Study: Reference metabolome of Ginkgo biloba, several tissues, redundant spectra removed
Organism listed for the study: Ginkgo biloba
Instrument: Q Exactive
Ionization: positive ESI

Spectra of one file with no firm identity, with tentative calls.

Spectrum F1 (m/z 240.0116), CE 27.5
85.029(8) C4H5O2+ loss of C3H2NNaO5, 119.020(6), 142.035(7), 156.975(93) C3H2NaO6+ loss of C4H5NO, 161.980(6), 174.985(92) C3H4NaO7+ loss of C4H3N, 179.991(95) C5H3NNaO5+ loss of C2H4O2, 198.001(48) C5H5NNaO6+ loss of C2H2O, 198.985(26) C5H4NaO7+ loss of C2H3N, 203.007(90) C6H5NO7+•, 216.995(30), 221.017(23), 222.001(100) C7H5NNaO6+ loss of H2O, 240.012(62) C7H7NNaO7+ precursor
-> Ion formula probably C7H7NNaO7+.

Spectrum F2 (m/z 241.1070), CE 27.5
67.055(21) C5H7+ loss of C7H10O5, 71.050(100) C4H7O+ loss of C8H10O4, 81.034(28) C5H5O+ loss of C7H12O4, 91.055(15) C7H7+ loss of C5H10O5, 95.050(22) C6H7O+ loss of C6H10O4, 113.060(31) C6H9O2+ loss of C6H8O3, 117.070(20) C9H9+ loss of C3H8O5, 123.044(15) C7H7O2+ loss of C5H10O3, 140.002(15), 159.080(14) C11H11O+ loss of CH6O4, 177.091(17) C11H13O2+ loss of CH2O2 + H2O, 181.086(28) C10H13O3+ loss of C2H4O2, 223.097(18) C12H15O4+ loss of H2O, 241.106(26) C12H17O5+ precursor
-> Likely formula C12H16O5 ([M+H]+, ion C12H17O5+).

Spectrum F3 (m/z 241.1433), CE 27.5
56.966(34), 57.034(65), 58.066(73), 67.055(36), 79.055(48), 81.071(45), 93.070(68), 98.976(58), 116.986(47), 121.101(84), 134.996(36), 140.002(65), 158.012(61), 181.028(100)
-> Fragments with one fitting formula: 121.101 C9H13+, 93.070 C7H9+, 81.071 C6H9+, 79.055 C6H7+. No confident formula. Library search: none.
